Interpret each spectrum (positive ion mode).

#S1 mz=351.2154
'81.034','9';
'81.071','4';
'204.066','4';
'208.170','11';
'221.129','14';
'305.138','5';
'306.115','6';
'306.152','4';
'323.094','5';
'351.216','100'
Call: Small ions: 81.071 C6H9+, 81.034 C5H5O+. Formula: undetermined. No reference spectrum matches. Elutes at 732 s.

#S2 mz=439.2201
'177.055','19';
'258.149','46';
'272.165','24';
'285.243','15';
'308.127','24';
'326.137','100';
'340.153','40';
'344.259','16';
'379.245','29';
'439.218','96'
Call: Formula: undetermined. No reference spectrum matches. Elutes at 732 s.

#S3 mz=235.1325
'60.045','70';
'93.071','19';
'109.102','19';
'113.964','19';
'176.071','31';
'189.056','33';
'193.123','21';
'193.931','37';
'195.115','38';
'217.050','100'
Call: Ion formula probably C14H19O3+. This spectrum alone may not be enough to confirm it. Much of the strong signal is not assigned to this ion. Elutes at 732 s.

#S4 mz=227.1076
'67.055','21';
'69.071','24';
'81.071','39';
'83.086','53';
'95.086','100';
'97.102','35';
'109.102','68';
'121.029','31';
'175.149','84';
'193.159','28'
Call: The ion is C15H15O2+. Elutes at 732 s.

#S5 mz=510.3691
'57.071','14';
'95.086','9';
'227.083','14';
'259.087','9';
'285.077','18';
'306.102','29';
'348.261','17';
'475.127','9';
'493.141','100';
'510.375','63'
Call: Small ions: 95.086 C7H11+. Formula: undetermined. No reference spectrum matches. Elutes at 733 s.

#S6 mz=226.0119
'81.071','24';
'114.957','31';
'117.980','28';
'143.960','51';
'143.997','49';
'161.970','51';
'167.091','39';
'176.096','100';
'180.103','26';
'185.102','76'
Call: Formula: undetermined. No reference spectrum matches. Elutes at 733 s.

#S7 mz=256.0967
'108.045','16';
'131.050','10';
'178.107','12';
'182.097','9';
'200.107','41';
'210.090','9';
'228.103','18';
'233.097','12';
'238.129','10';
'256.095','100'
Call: Mass differences fit CO to 228.103, C2H2O3 to 182.097. Formula candidates: C15H14NO3+ 0.92. If right, neutral C15H13NO3, [M+H]+. Under C15H14NO3+: fragment formulas: 228.103 C14H14NO2+, 200.107 C13H14NO+, 182.097 C13H12N+, 131.050 C9H7O+, 108.045 C6H6NO+. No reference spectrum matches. Elutes at 734 s.

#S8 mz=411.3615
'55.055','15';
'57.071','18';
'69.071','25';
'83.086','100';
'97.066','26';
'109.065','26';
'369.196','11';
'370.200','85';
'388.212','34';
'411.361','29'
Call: [M+H]+ of C29H46O; best candidate, uncertain: Stigmasta-4,22-dien-3-one, CCC(C=CC(C)C1CCC2C3CCC4=CC(=O)CCC4(C)C3CCC12C)C(C)C. Likely class: Steroids and steroid derivatives. Estimated probability 0.53. Elutes at 734 s.
Peak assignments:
55.055 = C4H7+
57.071 = C4H9+
69.071 = C5H9+
83.086 = C6H11+
97.066 = C6H9O+
109.065 = C7H9O+
411.361 = C29H47O+ precursor
Possible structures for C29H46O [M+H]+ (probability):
53% Stigmasta-4,22-dien-3-one, CCC(C=CC(C)C1CCC2C3CCC4=CC(=O)CCC4(C)C3CCC12C)C(C)C
47% none of these

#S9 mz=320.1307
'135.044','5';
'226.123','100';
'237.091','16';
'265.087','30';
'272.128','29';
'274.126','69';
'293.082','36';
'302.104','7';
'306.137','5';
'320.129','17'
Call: Mass differences fit CH2O2 to 274.126, CH4S to 272.128. Formula: undetermined. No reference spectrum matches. Elutes at 734 s.

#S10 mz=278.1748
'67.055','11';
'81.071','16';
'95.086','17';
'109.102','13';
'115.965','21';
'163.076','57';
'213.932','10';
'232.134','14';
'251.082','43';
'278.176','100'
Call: Ion formula probably C16H24NO3+. Estimated probability 0.82. Elutes at 734 s.
Peak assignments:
67.055 = C5H7+
81.071 = C6H9+ (C10H15NO3 lost)
95.086 = C7H11+ (C9H13NO3 lost)
109.102 = C8H13+ (C8H11NO3 lost)
163.076 = C10H11O2+ (C6H13NO lost)
232.134 = C14H18NO2+ (C2H6O lost)
278.176 = C16H24NO3+ precursor

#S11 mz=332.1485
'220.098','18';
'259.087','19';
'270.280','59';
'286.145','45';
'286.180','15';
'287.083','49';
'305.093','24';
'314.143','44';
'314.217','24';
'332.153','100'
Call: Ion formula probably C18H22NO5+. This ion alone may not settle the call. Elutes at 735 s.

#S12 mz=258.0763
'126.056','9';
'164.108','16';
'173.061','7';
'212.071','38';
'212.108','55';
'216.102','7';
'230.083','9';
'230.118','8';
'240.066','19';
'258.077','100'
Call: Ion formula probably C14H12NO4+. Elutes at 735 s.

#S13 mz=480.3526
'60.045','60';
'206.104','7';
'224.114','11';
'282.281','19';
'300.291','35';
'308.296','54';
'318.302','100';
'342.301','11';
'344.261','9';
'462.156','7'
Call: Tentatively the lipid HexSPB 18:0;O3 (C24H49NO8, [M+H]+). Estimated probability 0.56. Elutes at 736 s.
Peak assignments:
60.045 = C2H6NO+
224.114 = C8H18NO6+
282.281 = C18H36NO+ (C6H14O7 lost)
300.291 = C18H38NO2+ (C6H12O6 lost)
318.302 = C18H40NO3+ (C6H10O5 lost)
342.301 = C20H40NO3+ (C4H10O5 lost)

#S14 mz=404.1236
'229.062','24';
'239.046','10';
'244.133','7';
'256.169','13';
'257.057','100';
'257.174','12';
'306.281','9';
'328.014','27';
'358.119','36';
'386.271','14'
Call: Mass differences fit CH2O2 to 358.119. Formula: undetermined. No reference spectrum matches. Elutes at 736 s.

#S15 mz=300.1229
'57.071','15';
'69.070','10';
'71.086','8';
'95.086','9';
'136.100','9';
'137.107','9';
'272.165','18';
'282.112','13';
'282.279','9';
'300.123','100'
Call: Ion formula probably C17H18NO4+. Elutes at 736 s.

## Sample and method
Source given for the study: cereal vinegar sediment (food)
Mass spectrometer: Q Exactive HF-X
Extract: 80% methanol
Method: positive mode, HSS T3, Q Exactive HF-X
Material: cereal vinegar sediment
Project: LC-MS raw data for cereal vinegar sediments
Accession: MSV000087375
